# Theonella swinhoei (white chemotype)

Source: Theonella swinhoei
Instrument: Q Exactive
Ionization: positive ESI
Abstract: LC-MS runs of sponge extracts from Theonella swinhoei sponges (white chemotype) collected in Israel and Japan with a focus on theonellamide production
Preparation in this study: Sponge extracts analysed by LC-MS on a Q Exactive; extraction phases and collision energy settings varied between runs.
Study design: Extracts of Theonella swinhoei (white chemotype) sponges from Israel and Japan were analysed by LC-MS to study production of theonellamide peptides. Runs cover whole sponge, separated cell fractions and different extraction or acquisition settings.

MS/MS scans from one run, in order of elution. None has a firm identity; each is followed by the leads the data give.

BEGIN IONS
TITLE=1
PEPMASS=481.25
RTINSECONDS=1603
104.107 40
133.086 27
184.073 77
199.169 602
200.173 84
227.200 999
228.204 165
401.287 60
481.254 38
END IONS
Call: Unknown.

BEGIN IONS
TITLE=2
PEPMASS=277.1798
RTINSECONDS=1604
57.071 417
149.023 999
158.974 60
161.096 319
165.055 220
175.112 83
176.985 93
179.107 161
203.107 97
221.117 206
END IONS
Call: By mass alone: 57.071 C4H9+.

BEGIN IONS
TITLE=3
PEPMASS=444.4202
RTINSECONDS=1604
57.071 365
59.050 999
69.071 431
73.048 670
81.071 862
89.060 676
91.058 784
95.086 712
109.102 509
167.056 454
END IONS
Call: By mass alone: 109.102 C8H13+, 95.086 C7H11+, 89.060 C4H9O2+, 81.071 C6H9+, 69.071 C5H9+, 59.050 C3H7O+, 57.071 C4H9+.

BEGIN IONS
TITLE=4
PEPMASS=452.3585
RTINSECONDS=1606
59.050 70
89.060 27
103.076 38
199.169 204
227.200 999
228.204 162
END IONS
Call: By mass alone: 59.050 C3H7O+.

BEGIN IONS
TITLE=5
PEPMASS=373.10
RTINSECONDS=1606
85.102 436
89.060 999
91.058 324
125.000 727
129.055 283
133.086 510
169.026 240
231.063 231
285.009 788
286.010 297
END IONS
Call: By mass alone: 89.060 C4H9O2+, 85.102 C6H13+.

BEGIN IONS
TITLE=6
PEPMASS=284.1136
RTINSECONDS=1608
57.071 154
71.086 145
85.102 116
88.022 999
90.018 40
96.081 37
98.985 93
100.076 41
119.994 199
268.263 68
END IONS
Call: By mass alone: 85.102 C6H13+, 71.086 C5H11+, 57.071 C4H9+.

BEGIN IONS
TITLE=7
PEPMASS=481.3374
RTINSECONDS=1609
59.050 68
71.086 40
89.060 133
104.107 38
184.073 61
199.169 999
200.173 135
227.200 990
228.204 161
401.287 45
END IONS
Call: By mass alone: 89.060 C4H9O2+, 59.050 C3H7O+.

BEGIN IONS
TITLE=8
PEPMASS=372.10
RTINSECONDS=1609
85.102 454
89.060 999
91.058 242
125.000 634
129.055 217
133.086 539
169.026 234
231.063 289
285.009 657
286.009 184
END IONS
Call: By mass alone: 89.060 C4H9O2+, 85.102 C6H13+.
